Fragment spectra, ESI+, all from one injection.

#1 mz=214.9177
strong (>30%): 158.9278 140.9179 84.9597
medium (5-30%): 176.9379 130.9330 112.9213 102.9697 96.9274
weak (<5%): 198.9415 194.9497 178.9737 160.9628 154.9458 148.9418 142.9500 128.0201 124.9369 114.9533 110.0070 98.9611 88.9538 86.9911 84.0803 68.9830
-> Likely inorganic or metal-containing ion. (p = 0.80). It comes off at 0.2 min.

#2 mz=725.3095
strong (>30%): 563.2531 [C22H43O16+] 476.2256 [C20H34N3O10+] 333.1311 [C13H21N2O8+] 231.1342 [C10H19N2O4+] 173.0929 [C7H13N2O3+]
medium (5-30%): 725.3063 [C29H49N4O17+ precursor] 606.2704 [C22H44N3O16+] 605.2766 [C23H45N2O16+] 565.2595 564.2579 477.2209 [C19H33N4O10+] 473.2260 432.2182 431.2148 375.1391 345.1850 344.1800 334.1312 314.1323 305.1355 [C12H21N2O7+] 232.1379 215.1027 [C9H15N2O4+] 201.0851 174.0959
weak (<5%): 707.3071 575.2636 [C22H43N2O15+] 495.1782 [C14H31N4O15+] 478.2288 455.2192 446.1785 413.2001 345.1317 335.1342 216.1070 197.0967 185.1304
-> Ion formula probably C29H49N4O17+. (p = 0.71). It comes off at 2.7 min.

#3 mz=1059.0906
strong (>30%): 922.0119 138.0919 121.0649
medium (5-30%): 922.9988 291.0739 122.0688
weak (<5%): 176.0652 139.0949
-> Fragments with one fitting formula: 138.0919 C8H12NO+, 121.0649 C8H9O+. No formula scored well. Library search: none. It comes off at 0.6 min.

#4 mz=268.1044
strong (>30%): 137.0470 [C7H7NO2+•] 136.0621 [C5H6N5+]
medium (5-30%): 219.0276 219.0061 216.9896 212.9611 201.0164 198.9772 183.0080 165.0537 152.0572 [C5H6N5O+] 138.0476 130.0874
weak (<5%): 208.9763 182.9854 165.0000 153.0392 121.0658 110.0345 [C4H4N3O+]
-> Tentatively Adenosine, Nc1ncnc2c1ncn2C1OC(CO)C(O)C1O (C10H13N5O4, [M+H]+). Class: Purine nucleosides. This scan alone may not settle the call. (p = 0.67). It comes off at 0.7 min.
Ranked candidates for C10H13N5O4 [M+H]+: 67% Adenosine, Nc1ncnc2c1ncn2C1OC(CO)C(O)C1O; 33% none of these

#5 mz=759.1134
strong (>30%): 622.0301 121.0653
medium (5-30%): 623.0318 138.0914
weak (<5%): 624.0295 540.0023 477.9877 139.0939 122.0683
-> Fragments with one fitting formula: 138.0914 C8H12NO+, 121.0653 C8H9O+. No formula scored well. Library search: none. It comes off at 0.5 min.

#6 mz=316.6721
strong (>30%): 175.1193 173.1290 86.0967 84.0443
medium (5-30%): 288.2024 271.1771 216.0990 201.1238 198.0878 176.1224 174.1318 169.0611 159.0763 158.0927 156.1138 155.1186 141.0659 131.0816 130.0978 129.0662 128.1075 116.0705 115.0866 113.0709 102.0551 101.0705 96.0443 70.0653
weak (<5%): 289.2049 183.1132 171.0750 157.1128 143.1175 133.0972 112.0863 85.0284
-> Fragments with one fitting formula: 116.0705 C5H10NO2+, 115.0866 C5H11N2O+, 113.0709 C5H9N2O+, 102.0551 C4H8NO2+, 101.0705 C4H9N2O+, 86.0967 C5H12N+, 84.0443 C4H6NO+, 70.0653 C4H8N+. Commonly read as 86.0967 (leucine or isoleucine immonium), 84.0443 (glutamate or glutamine fragment), though other structures fit. No formula scored well. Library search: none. It comes off at 2.9 min.

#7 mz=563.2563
strong (>30%): 231.1346 [C10H19N2O4+] 173.0924 [C7H13N2O3+]
medium (5-30%): 563.2600 [C23H39N4O12+ precursor] 477.2253 476.2244 [C20H34N3O10+ loss of C3H5NO2] 344.1845 [C20H26NO4+] 334.1311 333.1300 [C13H21N2O8+] 305.1396 215.1031 [C9H15N2O4+] 201.0885 188.0715 [C11H10NO2+] 174.0957 156.0755 86.0596 [C4H8NO+]
weak (<5%): 314.1242 [C14H20NO7+] 189.0844 147.0813 [C10H11O+]
-> Ion formula probably C23H39N4O12+. Class: Carboxylic acids and derivatives. (p = 0.62). It comes off at 2.8 min.

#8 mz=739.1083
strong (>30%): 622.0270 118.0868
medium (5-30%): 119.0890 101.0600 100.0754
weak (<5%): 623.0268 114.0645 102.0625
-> Fragments with one fitting formula: 118.0868 C5H12NO2+, 101.0600 C5H9O2+. No formula scored well. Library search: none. It comes off at 0.4 min.

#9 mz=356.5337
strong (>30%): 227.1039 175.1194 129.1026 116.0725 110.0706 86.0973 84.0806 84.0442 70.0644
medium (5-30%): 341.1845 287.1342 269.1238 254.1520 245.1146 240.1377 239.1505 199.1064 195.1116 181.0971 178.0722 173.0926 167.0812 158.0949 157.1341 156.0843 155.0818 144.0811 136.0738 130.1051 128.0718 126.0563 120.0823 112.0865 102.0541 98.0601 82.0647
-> Fragments with one fitting formula: 155.0818 C7H11N2O2+, 144.0811 C10H10N+, 129.1026 C6H13N2O+, 112.0865 C5H10N3+, 110.0706 C5H8N3+, 98.0601 C5H8NO+, 86.0973 C5H12N+, 84.0806 C5H10N+, 84.0442 C4H6NO+, 82.0647 C5H8N+, 70.0644 C4H8N+. Commonly read as 110.0706 (histidine immonium), 86.0973 (leucine or isoleucine immonium), 84.0806 (lysine or pipecolate immonium), though other structures fit. No formula scored well. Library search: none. It comes off at 3.0 min.

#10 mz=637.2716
strong (>30%): 505.2302 [C24H33N4O8+] 474.2099 [C20H32N3O10+] 377.1553 [C15H25N2O9+] 342.1667 [C15H24N3O6+] 261.1227 [C14H17N2O3+] 245.1133 [C10H17N2O5+] 233.1291 [C13H17N2O2+] 136.0760 [C8H10NO+]
medium (5-30%): 637.2704 [C29H41N4O12+ precursor] 547.2380 506.2271 [C28H32N3O6+] 475.2141 378.1584 343.1639 [C19H23N2O4+] 341.1337 287.1190 275.1397 [C15H19N2O3+] 262.1252 246.1186 234.1326 227.1023 [C10H15N2O4+] 211.1076 [C10H15N2O3+] 183.1136 [C9H15N2O2+] 178.0867 [C10H12NO2+] 132.0651 [C5H10NO3+] 70.0642
weak (<5%): 506.1799 379.1633 303.1360 218.1011 217.1252 188.0753 137.0804 133.0492 126.0550 86.0613
-> Likely formula C29H40N4O12 ([M+H]+, ion C29H41N4O12+). Class: Carboxylic acids and derivatives. (p = 0.75). It comes off at 2.8 min.

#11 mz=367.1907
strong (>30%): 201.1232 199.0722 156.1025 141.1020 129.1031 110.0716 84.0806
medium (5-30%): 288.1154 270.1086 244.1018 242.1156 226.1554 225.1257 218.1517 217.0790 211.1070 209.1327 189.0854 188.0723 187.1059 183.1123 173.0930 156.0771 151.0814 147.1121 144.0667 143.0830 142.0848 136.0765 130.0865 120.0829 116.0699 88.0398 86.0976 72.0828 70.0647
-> Fragments with one fitting formula: 156.1025 C8H14NO2+, 147.1121 C6H15N2O2+, 136.0765 C8H10NO+, 130.0865 C6H12NO2+, 129.1031 C6H13N2O+, 116.0699 C5H10NO2+, 88.0398 C3H6NO2+, 84.0806 C5H10N+, 70.0647 C4H8N+. Commonly read as 84.0806 (lysine or pipecolate immonium), 70.0647 (proline immonium), though other structures fit. No formula scored well. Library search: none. It comes off at 2.9 min.

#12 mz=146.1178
strong (>30%): 146.1176 [C7H16NO2+ precursor] 87.0442 [C4H7O2+ loss of C3H9N] 84.9598
medium (5-30%): 144.1038 98.9762 86.0965 [C5H12N+ loss of C2H4O2] 84.0806 [C5H10N+ loss of C2H6O2] 84.0446 [C4H6NO+ loss of C3H10O] 72.0822 68.9818 60.0816 [C3H10N+ loss of C4H6O2]
weak (<5%): 128.1088 103.0583 102.0565 86.9921 85.0839 71.9525 58.0678
-> Tentatively Acetylcholine, CC(=O)OCC[N+](C)(C)C (C7H16NO2, [M]+). This scan alone may not settle the call. (p = 0.53). It comes off at 0.3 min.
Ranked candidates for C7H16NO2 [M]+: 53% Acetylcholine, CC(=O)OCC[N+](C)(C)C; 9% Deoxycarnitine, C[N+](C)(C)CCCC(=O)O; 38% none of these

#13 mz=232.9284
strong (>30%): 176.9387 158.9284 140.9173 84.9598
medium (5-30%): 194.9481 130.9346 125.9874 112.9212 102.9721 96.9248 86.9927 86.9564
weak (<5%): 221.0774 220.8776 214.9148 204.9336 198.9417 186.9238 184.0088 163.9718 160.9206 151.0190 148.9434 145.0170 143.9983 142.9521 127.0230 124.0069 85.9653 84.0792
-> Likely inorganic or metal-containing ion. (p = 0.80). It comes off at 0.2 min.

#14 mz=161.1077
strong (>30%): 144.0807 [C10H10N+ loss of NH3] 143.0733 [C10H9N+•]
medium (5-30%): 155.0608 145.0846 117.0690 [C9H9+ loss of CH4N2] 115.0542 [C9H7+ loss of CH6N2] 103.0544 [C8H7+ loss of C2H6N2] 91.0545 [C7H7+ loss of C3H6N2]
weak (<5%): 146.0608 142.0651 132.0811 128.0507 127.0541 118.0697 116.0580
-> Likely Tryptamine, NCCc1c[nH]c2ccccc12 (C10H12N2, [M+H]+). Class: Indoles and derivatives. (p = 0.83). It comes off at 3.0 min.
Ranked candidates for C10H12N2 [M+H]+: 83% Tryptamine, NCCc1c[nH]c2ccccc12; 17% none of these

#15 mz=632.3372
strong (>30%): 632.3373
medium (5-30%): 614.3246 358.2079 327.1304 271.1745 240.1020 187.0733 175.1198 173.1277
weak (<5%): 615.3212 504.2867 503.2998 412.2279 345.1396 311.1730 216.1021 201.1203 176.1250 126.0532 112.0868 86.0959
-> Precursor loses H2O to 614.3246. Fragments with one fitting formula: 112.0868 C5H10N3+, 86.0959 C5H12N+. Commonly read as 86.0959 (leucine or isoleucine immonium), though other structures fit. No formula scored well. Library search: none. It comes off at 2.9 min.

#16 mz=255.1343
strong (>30%): 148.1122 [C10H14N+]
medium (5-30%): 175.1223 [C11H15N2+ loss of CH4O4] 158.0947 149.1152 133.0889 [C9H11N+•] 132.0816 [C9H10N+] 122.0600 [C7H8NO+] 120.0809 [C8H10N+] 94.0644 [C6H8N+] 84.0810 [C5H10N+]
weak (<5%): 212.0687 176.1062 [C11H14NO+ loss of CH5NO3] 163.1203 160.1020 157.0912 156.0805 150.0925 148.0759 147.0935 146.0966 143.0721 134.0960 [C9H12N+] 131.0839 130.0901 130.0640 122.0978 118.0637 112.0892 110.0676 96.0818 95.0632 91.0545 86.0963 85.0851 82.0665 70.0648
-> Likely formula C12H18N2O4 ([M+H]+, ion C12H19N2O4+). (p = 0.89). It comes off at 2.9 min.
Ranked candidates for C12H18N2O4 [M+H]+: 30% pyrraline, NC(CCCCn1c(C=O)ccc1CO)C(=O)O; 70% none of these

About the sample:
Sample origin: Acinonyx jubatus
Acquired on: maXis
Preparation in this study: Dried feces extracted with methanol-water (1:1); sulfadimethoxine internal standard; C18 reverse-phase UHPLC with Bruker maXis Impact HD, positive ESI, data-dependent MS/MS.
Material: feces
Method: C18 positive ESI maXis
Treatment: original diet (Special Beef)
Health: healthy
Dataset: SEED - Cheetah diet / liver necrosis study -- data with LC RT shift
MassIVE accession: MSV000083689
